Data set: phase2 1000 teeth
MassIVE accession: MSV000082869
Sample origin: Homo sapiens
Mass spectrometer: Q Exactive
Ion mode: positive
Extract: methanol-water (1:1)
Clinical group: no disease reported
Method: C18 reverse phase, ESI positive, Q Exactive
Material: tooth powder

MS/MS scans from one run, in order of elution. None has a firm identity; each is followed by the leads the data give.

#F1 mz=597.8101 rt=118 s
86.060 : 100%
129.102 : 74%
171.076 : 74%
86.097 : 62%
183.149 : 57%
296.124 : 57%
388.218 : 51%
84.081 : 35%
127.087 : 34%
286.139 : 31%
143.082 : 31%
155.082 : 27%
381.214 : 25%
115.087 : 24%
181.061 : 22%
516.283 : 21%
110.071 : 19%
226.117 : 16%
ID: Fragments with one fitting formula: 171.076 C7H11N2O3+, 155.082 C7H11N2O2+, 143.082 C6H11N2O2+, 129.102 C6H13N2O+, 127.087 C6H11N2O+, 115.087 C5H11N2O+, 110.071 C5H8N3+, 86.097 C5H12N+, 86.060 C4H8NO+, 84.081 C5H10N+. Commonly read as 110.071 (histidine immonium), 86.097 (leucine or isoleucine immonium), 84.081 (lysine or pipecolate immonium), though other structures fit. No confident formula. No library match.

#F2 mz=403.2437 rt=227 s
113.060 : 100% (C6H9O2+)
86.096 : 24% (C5H12N+)
403.243 : 20% (C19H35N2O7+ (precursor))
204.138 : 8% (C13H18NO+ (C6H17NO6 lost))
107.049 : 6% (C7H7O+)
177.114 : 5%
385.188 : 5%
290.083 : 4%
226.216 : 4% (C14H28NO+ (C5H7NO6 lost))
ID: Ion formula probably C19H35N2O7+. This ion alone may not settle the call.

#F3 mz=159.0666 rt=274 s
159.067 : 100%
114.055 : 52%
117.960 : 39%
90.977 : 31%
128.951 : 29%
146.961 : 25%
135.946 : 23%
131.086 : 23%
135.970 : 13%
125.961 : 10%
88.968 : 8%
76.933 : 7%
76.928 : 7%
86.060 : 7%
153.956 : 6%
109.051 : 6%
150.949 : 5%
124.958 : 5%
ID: No confident formula. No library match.

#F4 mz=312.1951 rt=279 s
312.195 : 100% (C20H26NO2+ (precursor))
186.055 : 36% (C11H8NO2+ (C9H18 lost))
227.070 : 30%
169.065 : 17% (C12H9O+ (C8H17NO lost))
112.076 : 14% (C6H10NO+)
184.076 : 9% (C12H10NO+ (C8H16O lost))
197.060 : 7% (C13H9O2+ (C7H17N lost))
199.075 : 7% (C13H11O2+ (C7H15N lost))
141.070 : 6% (C11H9+ (C9H17NO2 lost))
201.078 : 5% (C12H11NO2+•)
176.070 : 4% (C10H10NO2+ (C10H16 lost))
159.068 : 3%
172.076 : 3% (C11H10NO+ (C9H16O lost))
185.083 : 2%
200.071 : 2% (C12H10NO2+ (C8H16 lost))
131.049 : 2% (C9H7O+ (C11H19NO lost))
161.060 : 2% (C10H9O2+ (C10H17N lost))
162.055 : 2% (C9H8NO2+ (C11H18 lost))
ID: Ion formula probably C20H26NO2+.

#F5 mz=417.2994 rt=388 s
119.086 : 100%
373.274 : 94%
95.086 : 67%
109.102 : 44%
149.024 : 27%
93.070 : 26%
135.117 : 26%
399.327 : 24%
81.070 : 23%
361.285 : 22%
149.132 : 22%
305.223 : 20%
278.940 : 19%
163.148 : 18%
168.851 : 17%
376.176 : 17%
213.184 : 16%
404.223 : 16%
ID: Ranked ion formulas (unconfirmed): C26H41O4+, score 0.65. If C26H41O4+: assigned ions: 373.274 C24H37O3+, 163.148 C12H19+, 149.132 C11H17+, 149.024 C8H5O3+, 135.117 C10H15+, 119.086 C9H11+, 109.102 C8H13+, 95.086 C7H11+, 93.070 C7H9+, 81.070 C6H9+. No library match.
